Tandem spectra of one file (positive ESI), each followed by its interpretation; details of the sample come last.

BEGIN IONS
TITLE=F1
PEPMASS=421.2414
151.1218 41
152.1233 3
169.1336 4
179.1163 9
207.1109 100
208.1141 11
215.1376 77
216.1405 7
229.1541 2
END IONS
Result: Ion C21H33N4O5+, likely [M+H]+ of C21H32N4O5; structure open. Likely class: Carboxylic acids and derivatives. Estimated probability 0.84. RT = 176 s.
Peak assignments: 215.1376 C10H19N2O3+; 207.1109 C11H15N2O2+; 179.1163 C10H15N2O+; 169.1336 C9H17N2O+; 151.1218 C9H15N2+

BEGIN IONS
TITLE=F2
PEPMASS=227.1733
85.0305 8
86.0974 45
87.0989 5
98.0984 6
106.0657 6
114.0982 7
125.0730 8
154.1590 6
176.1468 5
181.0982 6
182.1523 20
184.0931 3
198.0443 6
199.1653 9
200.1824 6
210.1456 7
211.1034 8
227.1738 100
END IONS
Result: The ion is C12H23N2O2+. This scan alone may not settle the call. RT = 171 s

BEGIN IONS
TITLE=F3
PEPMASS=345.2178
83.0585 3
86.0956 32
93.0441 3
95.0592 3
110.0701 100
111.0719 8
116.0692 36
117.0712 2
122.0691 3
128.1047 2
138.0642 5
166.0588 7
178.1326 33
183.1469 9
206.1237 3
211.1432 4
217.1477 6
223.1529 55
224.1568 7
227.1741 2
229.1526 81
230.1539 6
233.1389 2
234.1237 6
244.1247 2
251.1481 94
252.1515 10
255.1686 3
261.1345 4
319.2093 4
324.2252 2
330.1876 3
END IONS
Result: Likely magnesium adduct ion: MgC13H34N2O5Na+. Estimated probability 0.51. RT = 160 s

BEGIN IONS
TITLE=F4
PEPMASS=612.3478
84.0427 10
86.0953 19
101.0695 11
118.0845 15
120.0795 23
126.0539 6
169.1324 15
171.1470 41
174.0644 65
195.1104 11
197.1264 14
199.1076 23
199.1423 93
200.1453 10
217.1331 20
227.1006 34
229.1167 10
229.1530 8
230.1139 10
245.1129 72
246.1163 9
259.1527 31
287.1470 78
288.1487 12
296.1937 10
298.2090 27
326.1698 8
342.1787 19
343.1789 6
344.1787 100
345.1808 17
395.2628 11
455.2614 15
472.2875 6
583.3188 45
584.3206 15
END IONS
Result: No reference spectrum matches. Formula: undetermined. Fragments with one fitting formula: 118.0845 C5H12NO2+, 101.0695 C4H9N2O+, 86.0953 C5H12N+. Commonly read as 86.0953 (leucine or isoleucine immonium), though other structures fit. RT = 172 s

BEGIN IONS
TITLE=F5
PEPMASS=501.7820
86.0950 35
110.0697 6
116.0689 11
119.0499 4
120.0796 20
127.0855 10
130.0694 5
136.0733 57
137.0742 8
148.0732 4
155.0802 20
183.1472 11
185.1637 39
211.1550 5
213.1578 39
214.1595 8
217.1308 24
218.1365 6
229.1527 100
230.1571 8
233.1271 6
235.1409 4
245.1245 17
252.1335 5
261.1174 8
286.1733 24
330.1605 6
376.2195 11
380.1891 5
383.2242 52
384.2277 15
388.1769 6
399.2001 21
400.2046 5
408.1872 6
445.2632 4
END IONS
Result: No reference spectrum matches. Formula: undetermined. Fragments with one fitting formula: 116.0689 C5H10NO2+, 86.0950 C5H12N+. Commonly read as 86.0950 (leucine or isoleucine immonium), though other structures fit. RT = 173 s

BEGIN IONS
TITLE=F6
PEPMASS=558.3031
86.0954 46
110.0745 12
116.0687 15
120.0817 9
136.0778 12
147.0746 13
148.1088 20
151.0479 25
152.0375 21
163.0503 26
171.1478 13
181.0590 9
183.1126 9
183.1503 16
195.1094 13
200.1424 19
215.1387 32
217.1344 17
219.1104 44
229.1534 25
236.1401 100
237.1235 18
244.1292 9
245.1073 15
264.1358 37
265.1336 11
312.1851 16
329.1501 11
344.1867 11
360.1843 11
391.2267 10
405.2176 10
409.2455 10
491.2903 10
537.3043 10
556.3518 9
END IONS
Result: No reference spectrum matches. Formula: undetermined. Fragments with one fitting formula: 147.0746 C5H11N2O3+, 116.0687 C5H10NO2+, 86.0954 C5H12N+. Commonly read as 86.0954 (leucine or isoleucine immonium), though other structures fit. RT = 178 s

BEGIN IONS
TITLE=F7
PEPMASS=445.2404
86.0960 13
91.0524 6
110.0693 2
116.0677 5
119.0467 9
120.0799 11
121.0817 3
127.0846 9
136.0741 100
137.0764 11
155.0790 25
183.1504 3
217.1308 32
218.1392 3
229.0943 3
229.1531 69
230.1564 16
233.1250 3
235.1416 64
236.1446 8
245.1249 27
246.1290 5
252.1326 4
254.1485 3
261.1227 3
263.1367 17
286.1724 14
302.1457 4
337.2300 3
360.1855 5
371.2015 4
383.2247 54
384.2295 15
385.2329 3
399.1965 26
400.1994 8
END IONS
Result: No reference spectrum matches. Formula: undetermined. Precursor loses C2H6O to 399.1965. Fragments with one fitting formula: 86.0960 C5H12N+. RT = 170 s

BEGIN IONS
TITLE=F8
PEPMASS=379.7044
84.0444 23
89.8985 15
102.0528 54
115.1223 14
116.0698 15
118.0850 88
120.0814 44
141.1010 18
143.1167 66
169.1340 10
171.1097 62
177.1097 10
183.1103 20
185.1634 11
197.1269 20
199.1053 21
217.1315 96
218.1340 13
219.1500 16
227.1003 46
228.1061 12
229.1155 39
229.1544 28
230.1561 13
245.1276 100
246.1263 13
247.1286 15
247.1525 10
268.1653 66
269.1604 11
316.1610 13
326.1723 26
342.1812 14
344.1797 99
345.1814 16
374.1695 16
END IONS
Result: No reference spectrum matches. Formula: undetermined. Fragments with one fitting formula: 118.0850 C5H12NO2+, 116.0698 C5H10NO2+, 115.1223 C6H15N2+, 84.0444 C4H6NO+. Commonly read as 84.0444 (glutamate or glutamine fragment), though other structures fit. RT = 161 s

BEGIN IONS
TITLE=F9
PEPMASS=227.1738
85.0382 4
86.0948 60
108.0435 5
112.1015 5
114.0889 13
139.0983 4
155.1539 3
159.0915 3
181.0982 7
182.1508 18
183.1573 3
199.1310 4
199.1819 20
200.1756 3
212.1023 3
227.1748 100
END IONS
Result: Ion C12H23N2O2+, likely [M+H]+ of C12H22N2O2; structure open. Likely class: Carboxylic acids and derivatives. This scan alone may not settle the call. Estimated probability 0.91. RT = 170 s.
Ranked candidates for C12H22N2O2 [M+H]+: Cyclo(L-leucyl-leucyl), CC(C)CC1NC(=O)C(CC(C)C)NC1=O 30%; Cyclo-(Leu-Ile), CCC(C)C1N=C(O)C(CC(C)C)N=C1O 9%; cyclo(L-isoleucyl-isoleucyl), CCC(C)C1NC(=O)C(C(C)CC)NC1=O 5%; something else 56%
Peak assignments: 227.1748 C12H23N2O2+ precursor; 199.1819 C11H23N2O+ loss of CO; 155.1539 C9H19N2+ loss of C3H4O2; 108.0435 C6H6NO+; 86.0948 C5H12N+; 85.0382 C3H5N2O+

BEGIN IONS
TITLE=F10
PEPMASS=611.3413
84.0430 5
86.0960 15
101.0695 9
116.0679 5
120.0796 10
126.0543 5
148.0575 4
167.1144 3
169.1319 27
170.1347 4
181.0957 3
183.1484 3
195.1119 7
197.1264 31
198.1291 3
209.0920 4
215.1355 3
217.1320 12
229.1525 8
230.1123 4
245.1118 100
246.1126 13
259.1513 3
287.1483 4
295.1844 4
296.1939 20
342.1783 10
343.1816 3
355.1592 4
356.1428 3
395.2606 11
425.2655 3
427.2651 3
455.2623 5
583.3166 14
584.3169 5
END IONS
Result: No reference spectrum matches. Formula: undetermined. Fragments with one fitting formula: 101.0695 C4H9N2O+, 86.0960 C5H12N+. RT = 170 s

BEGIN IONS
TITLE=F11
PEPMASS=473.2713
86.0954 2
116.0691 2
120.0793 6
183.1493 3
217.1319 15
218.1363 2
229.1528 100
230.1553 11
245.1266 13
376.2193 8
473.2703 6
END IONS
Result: Ion C25H37N4O5+, likely [M+H]+ of C25H36N4O5; structure open. Likely class: Polypeptides. This scan alone may not settle the call. Estimated probability 0.83. RT = 161 s.
Ranked candidates for C25H36N4O5 [M+H]+: CCC(C)C(NC(=O)C1CCCN1C(=O)C(Cc1ccccc1)NC(=O)C1CCCN1)C(=O)O (in silico) 15%; CC(C)CC(NC(=O)C1CCCN1C(=O)C(Cc1ccccc1)NC(=O)C1CCCN1)C(=O)O (in silico) 3%; something else 82%
Peak assignments: 473.2703 C25H37N4O5+ precursor; 376.2193 C20H30N3O4+ loss of C5H7NO; 245.1266 C14H17N2O2+; 229.1528 C11H21N2O3+; 217.1319 C13H17N2O+; 120.0793 C8H10N+

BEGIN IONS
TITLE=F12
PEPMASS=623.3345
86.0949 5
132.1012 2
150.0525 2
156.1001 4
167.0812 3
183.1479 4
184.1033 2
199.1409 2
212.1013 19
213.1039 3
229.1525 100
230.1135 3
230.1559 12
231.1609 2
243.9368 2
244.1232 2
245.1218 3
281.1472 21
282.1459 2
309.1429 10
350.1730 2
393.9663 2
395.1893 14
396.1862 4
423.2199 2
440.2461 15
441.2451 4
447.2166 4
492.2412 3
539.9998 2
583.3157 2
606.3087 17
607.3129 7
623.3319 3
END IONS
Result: Ion C29H47N6O9+, likely [M+H]+ of C29H46N6O9; structure open. Estimated probability 0.79. RT = 173 s.
Peak assignments: 623.3319 C29H47N6O9+ precursor; 606.3087 C29H44N5O9+ loss of NH3; 212.1013 C9H14N3O3+; 183.1479 C10H19N2O+; 86.0949 C5H12N+

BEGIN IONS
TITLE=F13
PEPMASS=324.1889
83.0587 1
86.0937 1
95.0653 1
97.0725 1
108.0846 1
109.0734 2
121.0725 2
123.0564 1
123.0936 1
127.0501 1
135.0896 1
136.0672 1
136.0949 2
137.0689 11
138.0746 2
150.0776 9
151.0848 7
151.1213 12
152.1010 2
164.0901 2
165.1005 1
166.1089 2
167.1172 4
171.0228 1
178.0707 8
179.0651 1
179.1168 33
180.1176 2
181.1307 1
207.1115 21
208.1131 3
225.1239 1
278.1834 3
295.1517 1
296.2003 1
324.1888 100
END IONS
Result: Ion C16H26N3O4+, likely [M+H]+ of C16H25N3O4; structure open. Likely class: Carboxylic acids and derivatives. Estimated probability 0.88. RT = 179 s.
Peak assignments: 324.1888 C16H26N3O4+ precursor; 278.1834 C15H24N3O2+ loss of CH2O2; 207.1115 C11H15N2O2+; 179.1168 C10H15N2O+; 167.1172 C9H15N2O+; 164.0901 C6H14NO4+; 152.1010 C4H14N3O3+; 151.1213 C9H15N2+; 151.0848 C8H11N2O+; 136.0949 C5H14NO3+

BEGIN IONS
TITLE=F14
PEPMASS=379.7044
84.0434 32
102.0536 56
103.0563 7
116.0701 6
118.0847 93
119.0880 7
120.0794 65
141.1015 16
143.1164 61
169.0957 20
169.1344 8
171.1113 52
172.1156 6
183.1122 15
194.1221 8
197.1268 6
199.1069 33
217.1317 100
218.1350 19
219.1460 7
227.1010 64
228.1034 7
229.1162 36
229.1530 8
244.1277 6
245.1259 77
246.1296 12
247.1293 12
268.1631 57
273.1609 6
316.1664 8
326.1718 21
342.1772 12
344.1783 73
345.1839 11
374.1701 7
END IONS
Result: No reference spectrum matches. Formula: undetermined. Fragments with one fitting formula: 118.0847 C5H12NO2+, 116.0701 C5H10NO2+, 102.0536 C4H8NO2+. RT = 160 s

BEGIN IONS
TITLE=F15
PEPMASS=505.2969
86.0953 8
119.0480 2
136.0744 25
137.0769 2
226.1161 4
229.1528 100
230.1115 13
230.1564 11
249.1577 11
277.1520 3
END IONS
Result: Ion C26H41N4O6+, likely [M+H]+ of C26H40N4O6; structure open. Estimated probability 0.89. RT = 157 s.
Peak assignments: 230.1115 C9H16N3O4+; 229.1528 C11H21N2O3+; 136.0744 C8H10NO+; 86.0953 C5H12N+

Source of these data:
Study organism: Escherichia coli
Acquired on: maXis 4G
This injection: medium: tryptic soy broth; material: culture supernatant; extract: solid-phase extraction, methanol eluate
Project: AMG Bloom Attack
Keywords: bacteria, cultures, bloom
Repository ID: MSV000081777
